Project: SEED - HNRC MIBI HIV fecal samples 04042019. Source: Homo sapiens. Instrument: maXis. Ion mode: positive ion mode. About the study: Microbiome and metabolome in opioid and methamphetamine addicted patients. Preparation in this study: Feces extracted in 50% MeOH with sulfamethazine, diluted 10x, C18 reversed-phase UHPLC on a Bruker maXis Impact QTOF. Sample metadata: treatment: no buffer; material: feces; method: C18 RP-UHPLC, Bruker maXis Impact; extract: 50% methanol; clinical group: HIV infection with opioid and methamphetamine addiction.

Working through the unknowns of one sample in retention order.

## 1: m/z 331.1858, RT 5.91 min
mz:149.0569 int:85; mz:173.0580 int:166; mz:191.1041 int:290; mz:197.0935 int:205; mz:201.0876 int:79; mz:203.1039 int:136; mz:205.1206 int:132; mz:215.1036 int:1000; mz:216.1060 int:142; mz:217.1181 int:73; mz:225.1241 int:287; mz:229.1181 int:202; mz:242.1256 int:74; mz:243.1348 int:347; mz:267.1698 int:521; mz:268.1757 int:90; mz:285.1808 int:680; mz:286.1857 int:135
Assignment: Precursor loses CH2O2 to 285.1808, CH2O2 + H2O to 267.1698.

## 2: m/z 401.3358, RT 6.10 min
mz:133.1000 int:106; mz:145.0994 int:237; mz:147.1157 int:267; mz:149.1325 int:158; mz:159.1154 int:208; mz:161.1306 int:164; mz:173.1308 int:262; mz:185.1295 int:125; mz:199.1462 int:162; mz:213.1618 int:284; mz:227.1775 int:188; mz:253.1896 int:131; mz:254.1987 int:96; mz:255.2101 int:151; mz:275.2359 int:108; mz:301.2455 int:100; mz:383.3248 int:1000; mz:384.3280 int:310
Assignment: Precursor loses H2O to 383.3248. Small ions: 149.1325 C11H17+.

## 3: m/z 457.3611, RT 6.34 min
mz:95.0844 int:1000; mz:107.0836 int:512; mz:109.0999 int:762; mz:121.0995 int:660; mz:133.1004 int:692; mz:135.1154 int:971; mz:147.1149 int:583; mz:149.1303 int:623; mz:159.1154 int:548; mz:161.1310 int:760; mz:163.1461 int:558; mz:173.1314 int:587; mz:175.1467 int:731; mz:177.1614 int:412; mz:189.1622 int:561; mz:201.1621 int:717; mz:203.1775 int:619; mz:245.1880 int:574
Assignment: No annotation.

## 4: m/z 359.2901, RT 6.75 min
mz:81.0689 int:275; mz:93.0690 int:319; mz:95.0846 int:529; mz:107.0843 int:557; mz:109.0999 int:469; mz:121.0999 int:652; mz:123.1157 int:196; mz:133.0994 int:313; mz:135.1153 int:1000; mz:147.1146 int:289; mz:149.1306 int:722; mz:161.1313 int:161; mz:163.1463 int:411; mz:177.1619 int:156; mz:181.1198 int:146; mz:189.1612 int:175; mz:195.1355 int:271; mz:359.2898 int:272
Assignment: Unknown.

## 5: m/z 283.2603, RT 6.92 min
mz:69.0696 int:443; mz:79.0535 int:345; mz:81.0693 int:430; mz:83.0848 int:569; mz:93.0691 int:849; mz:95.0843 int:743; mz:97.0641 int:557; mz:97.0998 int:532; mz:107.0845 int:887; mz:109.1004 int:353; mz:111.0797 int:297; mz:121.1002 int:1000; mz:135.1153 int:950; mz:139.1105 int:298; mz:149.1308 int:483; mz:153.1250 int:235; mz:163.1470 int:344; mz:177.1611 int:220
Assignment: Small ions: 69.0696 C5H9+.

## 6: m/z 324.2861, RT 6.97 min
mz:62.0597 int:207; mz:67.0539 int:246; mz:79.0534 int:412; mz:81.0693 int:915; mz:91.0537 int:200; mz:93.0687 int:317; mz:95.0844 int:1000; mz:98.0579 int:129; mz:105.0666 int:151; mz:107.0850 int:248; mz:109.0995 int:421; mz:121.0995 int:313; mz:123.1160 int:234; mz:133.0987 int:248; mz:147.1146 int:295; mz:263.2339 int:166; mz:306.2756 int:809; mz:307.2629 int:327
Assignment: Precursor loses H2O to 306.2756. Small ions: 105.0666 C3H9N2O2+, 62.0597 C2H8NO+.

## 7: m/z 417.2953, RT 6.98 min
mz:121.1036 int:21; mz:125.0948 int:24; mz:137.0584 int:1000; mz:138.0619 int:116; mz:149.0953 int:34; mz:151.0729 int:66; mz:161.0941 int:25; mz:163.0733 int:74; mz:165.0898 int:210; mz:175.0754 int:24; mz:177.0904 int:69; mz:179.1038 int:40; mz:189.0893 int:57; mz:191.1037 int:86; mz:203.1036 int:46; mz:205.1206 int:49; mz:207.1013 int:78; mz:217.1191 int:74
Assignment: Not annotated.

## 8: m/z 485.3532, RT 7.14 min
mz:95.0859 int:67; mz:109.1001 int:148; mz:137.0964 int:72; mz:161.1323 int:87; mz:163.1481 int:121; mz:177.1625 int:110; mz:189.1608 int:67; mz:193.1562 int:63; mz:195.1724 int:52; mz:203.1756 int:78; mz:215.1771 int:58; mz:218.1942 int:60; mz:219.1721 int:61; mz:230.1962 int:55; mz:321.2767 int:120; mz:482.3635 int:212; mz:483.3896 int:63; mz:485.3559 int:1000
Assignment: Small ions: 137.0964 C9H13O+, 95.0859 C7H11+.

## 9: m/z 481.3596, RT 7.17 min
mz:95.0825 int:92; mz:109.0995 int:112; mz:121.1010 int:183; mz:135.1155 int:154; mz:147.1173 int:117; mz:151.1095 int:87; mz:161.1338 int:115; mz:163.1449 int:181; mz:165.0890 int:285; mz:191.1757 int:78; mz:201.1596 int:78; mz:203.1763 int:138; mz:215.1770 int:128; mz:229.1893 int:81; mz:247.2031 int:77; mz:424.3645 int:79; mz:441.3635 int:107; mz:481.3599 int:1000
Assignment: Small ions: 163.1449 C7H19N2O2+, 147.1173 C11H15+.

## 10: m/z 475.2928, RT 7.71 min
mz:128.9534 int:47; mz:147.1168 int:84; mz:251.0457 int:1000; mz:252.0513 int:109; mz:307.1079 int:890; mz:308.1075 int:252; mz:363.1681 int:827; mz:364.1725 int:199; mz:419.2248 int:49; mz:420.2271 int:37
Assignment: Formula candidates: C25H39N4O5+, score 0.09. Small ions: 147.1168 C11H15+.

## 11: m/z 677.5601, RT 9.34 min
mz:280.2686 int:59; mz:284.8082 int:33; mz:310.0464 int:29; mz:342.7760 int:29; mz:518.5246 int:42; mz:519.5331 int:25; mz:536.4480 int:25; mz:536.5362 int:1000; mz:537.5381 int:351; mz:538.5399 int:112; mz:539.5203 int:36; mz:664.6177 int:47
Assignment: The ion is C37H78N2O6P+.

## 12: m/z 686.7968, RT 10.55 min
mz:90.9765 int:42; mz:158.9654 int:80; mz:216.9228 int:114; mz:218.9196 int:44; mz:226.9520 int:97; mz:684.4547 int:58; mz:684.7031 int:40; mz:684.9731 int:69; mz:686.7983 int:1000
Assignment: Likely inorganic or metal-containing ion.

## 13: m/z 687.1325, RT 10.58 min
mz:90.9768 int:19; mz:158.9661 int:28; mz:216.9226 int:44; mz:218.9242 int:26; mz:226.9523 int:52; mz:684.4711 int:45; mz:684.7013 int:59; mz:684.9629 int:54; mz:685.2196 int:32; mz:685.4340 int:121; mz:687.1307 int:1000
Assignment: Likely inorganic or metal-containing ion.

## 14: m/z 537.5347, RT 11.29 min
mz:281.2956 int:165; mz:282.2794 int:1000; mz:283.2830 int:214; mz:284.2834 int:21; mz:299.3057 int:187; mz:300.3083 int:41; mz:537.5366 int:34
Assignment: Tentatively N-[2-(hexadecanoylamino)ethyl]hexadecanamide, CCCCCCCCCCCCCCCC(=O)NCCNC(=O)CCCCCCCCCCCCCCC or a related isomer (C34H68N2O2, [M+H]+). Likely class: Fatty Acyls.
Ranked candidates for C34H68N2O2 [M+H]+: N-[2-(hexadecanoylamino)ethyl]hexadecanamide, CCCCCCCCCCCCCCCC(=O)NCCNC(=O)CCCCCCCCCCCCCCC: 0.68 | none of these: 0.32
Annotated peaks: m/z 537.5366 C34H69N2O2+ precursor | m/z 299.3057 C18H39N2O+ | m/z 282.2794 C18H36NO+ | m/z 281.2956 C18H37N2+

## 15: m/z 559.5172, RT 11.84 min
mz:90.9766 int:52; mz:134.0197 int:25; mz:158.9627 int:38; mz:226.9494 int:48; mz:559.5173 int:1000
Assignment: Likely inorganic or metal-containing ion.

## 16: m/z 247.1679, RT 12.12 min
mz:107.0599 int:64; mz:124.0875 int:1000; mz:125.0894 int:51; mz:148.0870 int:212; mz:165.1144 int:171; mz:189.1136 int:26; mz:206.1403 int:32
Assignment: Ion formula probably C12H19N6+.
Annotated peaks: m/z 165.1144 C8H13N4+ (C4H6N2 lost) | m/z 148.0870 C8H10N3+ (C4H9N3 lost) | m/z 124.0875 C6H10N3+ (C6H9N3 lost) | m/z 107.0599 C6H7N2+ (C6H12N4 lost)

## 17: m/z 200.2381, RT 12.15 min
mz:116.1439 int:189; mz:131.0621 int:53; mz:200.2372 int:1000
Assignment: The ion is C13H30N+. Likely class: Organonitrogen compounds. A better scan would help confirm this.
Annotated peaks: m/z 200.2372 C13H30N+ precursor | m/z 116.1439 C7H18N+ (C6H12 lost)

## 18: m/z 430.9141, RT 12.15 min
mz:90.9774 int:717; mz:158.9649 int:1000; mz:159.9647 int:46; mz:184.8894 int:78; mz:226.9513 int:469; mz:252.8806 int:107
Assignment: Likely inorganic or metal-containing ion.

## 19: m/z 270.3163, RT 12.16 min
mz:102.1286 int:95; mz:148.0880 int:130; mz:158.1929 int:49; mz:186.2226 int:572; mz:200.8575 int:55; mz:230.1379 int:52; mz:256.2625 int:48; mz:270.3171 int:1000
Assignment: The ion is C18H40N+. Likely class: Organonitrogen compounds. A better scan would help confirm this.
Annotated peaks: m/z 270.3171 C18H40N+ precursor | m/z 186.2226 C12H28N+ (C6H12 lost) | m/z 102.1286 C6H16N+ (C12H24 lost)

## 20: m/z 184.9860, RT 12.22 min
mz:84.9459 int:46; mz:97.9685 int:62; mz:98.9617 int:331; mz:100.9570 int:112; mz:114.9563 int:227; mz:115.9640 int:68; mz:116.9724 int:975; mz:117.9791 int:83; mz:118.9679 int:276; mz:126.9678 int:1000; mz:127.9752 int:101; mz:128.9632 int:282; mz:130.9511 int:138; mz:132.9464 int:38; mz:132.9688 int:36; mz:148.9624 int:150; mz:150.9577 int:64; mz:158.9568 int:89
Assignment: Likely inorganic or metal-containing ion.

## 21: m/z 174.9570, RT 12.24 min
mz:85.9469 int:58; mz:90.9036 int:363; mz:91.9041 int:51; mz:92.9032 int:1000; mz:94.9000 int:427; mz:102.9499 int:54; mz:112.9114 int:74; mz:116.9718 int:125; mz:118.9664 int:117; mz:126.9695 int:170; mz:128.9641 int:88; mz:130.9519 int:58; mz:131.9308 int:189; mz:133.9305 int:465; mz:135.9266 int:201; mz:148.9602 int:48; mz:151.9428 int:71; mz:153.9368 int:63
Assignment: Likely inorganic or metal-containing ion.

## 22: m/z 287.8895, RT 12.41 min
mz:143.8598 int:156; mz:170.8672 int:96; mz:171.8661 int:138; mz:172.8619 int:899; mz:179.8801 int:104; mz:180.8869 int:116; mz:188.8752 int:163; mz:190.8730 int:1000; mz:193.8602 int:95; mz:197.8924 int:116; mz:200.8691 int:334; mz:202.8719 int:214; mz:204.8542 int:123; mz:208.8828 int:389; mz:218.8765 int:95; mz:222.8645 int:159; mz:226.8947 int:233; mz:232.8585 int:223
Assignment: Likely inorganic or metal-containing ion.
